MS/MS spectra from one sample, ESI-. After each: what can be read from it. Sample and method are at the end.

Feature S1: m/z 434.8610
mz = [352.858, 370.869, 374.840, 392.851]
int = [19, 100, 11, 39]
Reads as inorganic or metal-containing ion. (p = 0.80). tR 0.0 min. Collision energy 30.

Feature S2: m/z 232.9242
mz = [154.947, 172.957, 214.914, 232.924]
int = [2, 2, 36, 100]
Reads as inorganic or metal-containing ion. (p = 0.80). tR 0.1 min. Collision energy 30.

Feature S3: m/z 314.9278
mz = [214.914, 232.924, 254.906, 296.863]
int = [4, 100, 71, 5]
Reads as inorganic or metal-containing ion. (p = 0.80). tR 0.1 min. Collision energy 30.

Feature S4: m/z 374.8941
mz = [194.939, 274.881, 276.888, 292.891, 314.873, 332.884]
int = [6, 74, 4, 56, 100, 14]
Reads as inorganic or metal-containing ion. (p = 0.80). tR 0.1 min. Collision energy 30.

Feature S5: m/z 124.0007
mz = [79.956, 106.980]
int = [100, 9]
Reads as inorganic or metal-containing ion. This scan alone may not settle the call. (p = 0.78). tR 0.1 min. Collision energy 30.

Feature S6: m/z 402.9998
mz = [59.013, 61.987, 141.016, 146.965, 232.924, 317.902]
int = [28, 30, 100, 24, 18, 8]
Probably not a sample metabolite as such: salt cluster ion, C8H15O12PNa3-. (p = 0.97). tR 0.2 min. Collision energy 30.

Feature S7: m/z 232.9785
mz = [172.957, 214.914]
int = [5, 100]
Reads as inorganic or metal-containing ion. (p = 0.80) The spectrum may be mixed. tR 0.3 min. Collision energy 30.

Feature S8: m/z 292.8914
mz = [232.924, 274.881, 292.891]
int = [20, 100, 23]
Tentative composition C5H3Cl2O8S-. This scan alone may not settle the call. (p = 0.70). tR 0.3 min. Collision energy 30.
Peak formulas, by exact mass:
292.891 C5H3Cl2O8S- precursor
274.881 C5HCl2O7S-
232.924 C4H3Cl2O7-

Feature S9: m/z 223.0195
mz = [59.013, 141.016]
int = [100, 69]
Probably not a sample metabolite as such: salt cluster ion, C6H9O6Na2-. (p = 0.97). tR 0.3 min. Collision energy 30.

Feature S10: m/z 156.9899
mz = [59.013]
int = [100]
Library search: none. No formula scored well. Precursor loses H3PO4 to 59.013. tR 0.4 min. Collision energy 30.

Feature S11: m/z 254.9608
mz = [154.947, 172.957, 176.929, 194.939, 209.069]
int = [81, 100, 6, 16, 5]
Reads as inorganic or metal-containing ion. (p = 0.80) The spectrum may be mixed. tR 0.4 min. Collision energy 30.

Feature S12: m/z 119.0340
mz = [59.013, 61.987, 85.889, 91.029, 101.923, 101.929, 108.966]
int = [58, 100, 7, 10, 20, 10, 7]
Possibly a dimer of the ion at 59.013. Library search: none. No formula scored well. Precursor loses C2H4O2 to 59.013. tR 0.4 min. Collision energy 30.

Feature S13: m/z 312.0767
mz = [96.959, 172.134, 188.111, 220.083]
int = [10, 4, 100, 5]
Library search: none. No formula scored well. The spectrum may be mixed. tR 0.5 min. Collision energy 30.

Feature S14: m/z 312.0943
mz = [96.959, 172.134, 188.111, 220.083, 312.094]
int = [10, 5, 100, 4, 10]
Tentative composition C11H22NO5S2-. Another ion of the same compound would help confirm this. (p = 0.79). tR 0.5 min. Collision energy 30.
Peak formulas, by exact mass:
312.094 C11H22NO5S2- precursor
188.111 C9H18NOS-
172.134 C9H18NO2-
96.959 HO4S-

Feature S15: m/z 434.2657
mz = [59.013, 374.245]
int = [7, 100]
Likely formula C21H33N3O3 ([M+CH3COO]-, ion C23H36N3O5-). tR 0.5 min. Collision energy 30.

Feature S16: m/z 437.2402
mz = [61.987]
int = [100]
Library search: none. Formula candidates: C21H33N4O6- (66% of fragment height). tR 0.5 min. Collision energy 30.

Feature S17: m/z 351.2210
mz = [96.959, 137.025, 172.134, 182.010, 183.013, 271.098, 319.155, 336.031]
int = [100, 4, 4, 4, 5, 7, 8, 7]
Tentative composition C17H35O5S-. Another ion of the same compound would help confirm this. (p = 0.88). tR 0.5 min. Collision energy 30.
Peak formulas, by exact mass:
96.959 HO4S-

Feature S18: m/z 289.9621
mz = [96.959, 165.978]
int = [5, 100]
Likely formula C9H9NO4S3 ([M-H]-, ion C9H8NO4S3-). Likely class: Benzothiazoles. (p = 0.87). tR 0.5 min. Collision energy 30.
Peak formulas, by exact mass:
165.978 C7H4NS2-
96.959 HO4S-
Ranked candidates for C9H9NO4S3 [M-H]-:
O=S(=O)(O)OCCSc1nc2ccccc2s1 (in silico): 21%
other: 79%

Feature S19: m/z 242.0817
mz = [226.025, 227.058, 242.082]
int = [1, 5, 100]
The ion is C14H12NO3-. This scan alone may not settle the call. tR 0.5 min. Collision energy 30.

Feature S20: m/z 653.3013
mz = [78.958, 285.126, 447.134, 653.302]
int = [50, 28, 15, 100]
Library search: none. Formula candidates: C40H46O6P- (91% of fragment height). tR 0.5 min. Collision energy 30.

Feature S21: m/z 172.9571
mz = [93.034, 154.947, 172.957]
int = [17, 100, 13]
Reads as inorganic or metal-containing ion. (p = 0.80). tR 0.5 min. Collision energy 30.

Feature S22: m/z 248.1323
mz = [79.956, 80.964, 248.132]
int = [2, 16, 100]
Likely formula C11H23NO3S ([M-H]-, ion C11H22NO3S-). Likely class: Organic sulfonic acids and derivatives. (p = 0.78). tR 0.5 min. Collision energy 30.
Peak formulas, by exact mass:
248.132 C11H22NO3S- precursor
80.964 HO3S-

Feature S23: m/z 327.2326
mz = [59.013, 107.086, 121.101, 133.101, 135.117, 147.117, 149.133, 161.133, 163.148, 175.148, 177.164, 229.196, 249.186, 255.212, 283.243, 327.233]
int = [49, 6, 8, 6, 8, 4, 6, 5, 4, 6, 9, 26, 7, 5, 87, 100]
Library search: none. No formula scored well. tR 0.5 min. Collision energy 30.

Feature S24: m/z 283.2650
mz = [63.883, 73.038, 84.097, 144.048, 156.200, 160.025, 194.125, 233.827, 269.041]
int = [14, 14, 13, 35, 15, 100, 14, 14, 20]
The ion is C18H35O2-. This scan alone may not settle the call. Much of the strong signal is not assigned to this ion. tR 0.5 min. Collision energy 30.

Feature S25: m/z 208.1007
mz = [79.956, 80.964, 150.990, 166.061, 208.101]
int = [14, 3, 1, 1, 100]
Likely formula C8H19NO3S ([M-H]-, ion C8H18NO3S-). This scan alone may not settle the call. (p = 0.71). tR 0.5 min. Collision energy 30.
Peak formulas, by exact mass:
208.101 C8H18NO3S- precursor
80.964 HO3S-

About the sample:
Sample origin: Mus musculus
Mass spectrometer: Thermo Q Exactive HF-X Orbitrap
This injection: extract: acetonitrile/methanol/water 4/4/2; treatment: fed (control); genotype: wild type; method: HILIC negative mode; material: Liver
Title: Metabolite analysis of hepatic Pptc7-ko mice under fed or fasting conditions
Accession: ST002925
